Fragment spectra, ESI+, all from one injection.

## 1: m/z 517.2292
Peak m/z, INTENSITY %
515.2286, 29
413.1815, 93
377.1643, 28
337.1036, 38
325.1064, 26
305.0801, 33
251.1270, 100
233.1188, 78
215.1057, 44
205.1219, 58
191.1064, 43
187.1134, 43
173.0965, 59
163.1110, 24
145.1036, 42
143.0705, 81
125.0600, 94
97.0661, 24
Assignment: Low-mass fragments fit 97.0661 C6H9O+. Eluted at 209 s.

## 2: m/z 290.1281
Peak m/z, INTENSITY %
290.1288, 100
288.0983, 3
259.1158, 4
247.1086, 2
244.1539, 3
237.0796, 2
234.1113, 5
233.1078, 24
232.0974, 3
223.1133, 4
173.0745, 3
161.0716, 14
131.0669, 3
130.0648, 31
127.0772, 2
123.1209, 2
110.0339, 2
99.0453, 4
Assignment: Best ion formula, uncertain: C18H16N3O+. Eluted at 225 s.
Annotated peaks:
- 290.1288: precursor
- 233.1078: C16H13N2+ loss of C2H3NO
- 223.1133: C16H15O+ loss of C2HN3
- 161.0716: C9H9N2O+ loss of C9H7N
- 130.0648: C9H8N+ loss of C9H8N2O
- 110.0339: C4H4N3O+ loss of C14H12

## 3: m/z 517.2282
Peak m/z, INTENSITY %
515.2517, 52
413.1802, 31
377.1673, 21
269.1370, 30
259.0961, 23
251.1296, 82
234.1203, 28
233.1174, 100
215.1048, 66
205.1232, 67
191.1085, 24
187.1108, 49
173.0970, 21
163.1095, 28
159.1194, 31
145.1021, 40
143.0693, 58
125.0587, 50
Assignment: Best ion formula, uncertain: C24H37O12+. Eluted at 229 s.
Annotated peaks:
- 413.1802: C20H29O9+ loss of C4H8O3
- 377.1673: C13H29O12+ loss of C11H8
- 269.1370: C14H21O5+
- 259.0961: C15H15O4+
- 251.1296: C14H19O4+
- 233.1174: C14H17O3+
- 215.1048: C14H15O2+
- 205.1232: C13H17O2+
- 187.1108: C13H15O+
- 173.0970: C12H13O+
- 145.1021: C11H13+
- 143.0693: C7H11O3+
- 125.0587: C7H9O2+

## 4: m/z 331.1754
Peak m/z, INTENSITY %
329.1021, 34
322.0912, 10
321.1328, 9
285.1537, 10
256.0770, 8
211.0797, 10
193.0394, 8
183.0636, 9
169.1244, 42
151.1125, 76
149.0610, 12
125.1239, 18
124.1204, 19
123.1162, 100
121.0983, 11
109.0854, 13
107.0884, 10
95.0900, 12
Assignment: C16H27O7+; most likely C16H26O7 as [M+H]+. No structure assigned. Eluted at 233 s.
Annotated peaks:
- 211.0797: C7H15O7+ loss of C9H12
- 183.0636: C9H11O4+ loss of C7H16O3
- 151.1125: C10H15O+ loss of C6H12O6
- 123.1162: C9H15+
Structure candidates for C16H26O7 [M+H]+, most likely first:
- Picrocrocin, CC1=C(C=O)C(C)(C)CC(OC2OC(CO)C(O)C(O)C2O)C1 20%
- Schizonepetoside C, CC(COC1OC(CO)C(O)C(O)C1O)=C1CCC(C)CC1=O 9%
- CC1=CC(=O)CC(C)(C)C1COCC1OC(O)C(O)C(O)C1O 7%
- none of these 64%

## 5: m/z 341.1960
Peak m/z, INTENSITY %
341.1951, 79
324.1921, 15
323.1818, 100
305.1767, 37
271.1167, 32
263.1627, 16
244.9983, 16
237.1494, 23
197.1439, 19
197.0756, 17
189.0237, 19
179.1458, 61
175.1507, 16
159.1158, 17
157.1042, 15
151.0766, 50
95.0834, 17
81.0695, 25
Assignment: Best ion formula, uncertain: C18H29O6+. Eluted at 260 s.

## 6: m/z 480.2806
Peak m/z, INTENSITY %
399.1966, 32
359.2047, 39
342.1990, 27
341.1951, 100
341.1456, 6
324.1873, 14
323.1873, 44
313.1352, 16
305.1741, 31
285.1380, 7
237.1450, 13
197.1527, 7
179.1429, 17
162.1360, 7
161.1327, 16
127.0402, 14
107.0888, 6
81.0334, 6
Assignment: Low-mass fragments fit 161.1327 C12H17+. Eluted at 260 s.

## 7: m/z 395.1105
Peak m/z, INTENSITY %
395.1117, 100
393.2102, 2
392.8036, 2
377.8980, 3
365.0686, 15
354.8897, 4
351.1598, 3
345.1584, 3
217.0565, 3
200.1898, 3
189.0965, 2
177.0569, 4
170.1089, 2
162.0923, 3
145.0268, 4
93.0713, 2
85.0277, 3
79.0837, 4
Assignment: Best ion formula, uncertain: C20H20NaO7+. A better scan would help confirm this. Eluted at 269 s.

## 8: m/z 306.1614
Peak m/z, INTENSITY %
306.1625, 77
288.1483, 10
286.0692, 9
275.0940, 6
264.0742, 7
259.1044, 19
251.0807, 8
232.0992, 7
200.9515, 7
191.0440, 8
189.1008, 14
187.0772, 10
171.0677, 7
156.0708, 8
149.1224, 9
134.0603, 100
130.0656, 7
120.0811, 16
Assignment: C19H20N3O+; most likely C19H19N3O as [M+H]+. No structure assigned. A better scan would help confirm this. Eluted at 286 s.
Annotated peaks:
- 306.1625: precursor
- 288.1483: C19H18N3+ loss of H2O
- 189.1008: C11H13N2O+ loss of C8H7N
- 134.0603: C8H8NO+ loss of C11H12N2
- 130.0656: C9H8N+ loss of C10H12N2O
- 120.0811: C8H10N+ loss of C11H10N2O

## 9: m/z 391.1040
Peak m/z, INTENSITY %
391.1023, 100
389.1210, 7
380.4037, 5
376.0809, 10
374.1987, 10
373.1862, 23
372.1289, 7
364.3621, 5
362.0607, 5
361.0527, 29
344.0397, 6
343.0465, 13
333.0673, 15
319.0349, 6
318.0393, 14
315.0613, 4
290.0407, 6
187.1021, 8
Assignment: Best ion formula, uncertain: C19H19O9+. A better scan would help confirm this. Eluted at 311 s.

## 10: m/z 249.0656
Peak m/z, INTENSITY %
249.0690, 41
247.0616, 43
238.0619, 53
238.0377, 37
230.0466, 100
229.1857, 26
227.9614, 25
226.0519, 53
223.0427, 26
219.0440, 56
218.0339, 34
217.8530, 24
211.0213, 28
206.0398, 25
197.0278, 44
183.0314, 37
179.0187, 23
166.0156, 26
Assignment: Best ion formula, uncertain: C15H9N2O2+. Much of the strong signal is not assigned to this ion. Eluted at 335 s.

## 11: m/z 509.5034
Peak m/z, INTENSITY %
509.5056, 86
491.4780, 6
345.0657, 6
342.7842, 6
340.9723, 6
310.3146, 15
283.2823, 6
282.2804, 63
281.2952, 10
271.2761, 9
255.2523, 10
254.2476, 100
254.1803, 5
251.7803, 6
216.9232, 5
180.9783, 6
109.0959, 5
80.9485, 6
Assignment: C32H65N2O2+; most likely C32H64N2O2 as [M+H]+. No structure assigned. Likely class: Fatty Acyls. A better scan would help confirm this. Eluted at 799 s.
Annotated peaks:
- 509.5056: precursor
- 282.2804: C18H36NO+
- 281.2952: C18H37N2+
- 271.2761: C16H35N2O+
- 254.2476: C16H32NO+
Structure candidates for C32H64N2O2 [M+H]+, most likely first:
- N-[2-(tetradecanoylamino)ethyl]hexadecanamide, CCCCCCCCCCCCCCCC(=O)NCCNC(=O)CCCCCCCCCCCCC 45%
- none of these 55%

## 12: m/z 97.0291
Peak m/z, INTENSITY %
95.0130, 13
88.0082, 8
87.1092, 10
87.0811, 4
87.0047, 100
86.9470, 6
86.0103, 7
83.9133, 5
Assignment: Best ion formula, uncertain: C5H5O2+. A better scan would help confirm this. Much of the strong signal is not assigned to this ion. Eluted at 888 s.

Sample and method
Source: Citrus sinensis
Mass spectrometer: maXis 4G
Preparation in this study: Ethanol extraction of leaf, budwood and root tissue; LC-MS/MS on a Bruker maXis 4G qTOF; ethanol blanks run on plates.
Sample metadata: extract: ethanol; strain: Valencia scion; setting: orchard grove; disease rating: 3; material: Budwood; genotype: rootstock Swingle
Dataset: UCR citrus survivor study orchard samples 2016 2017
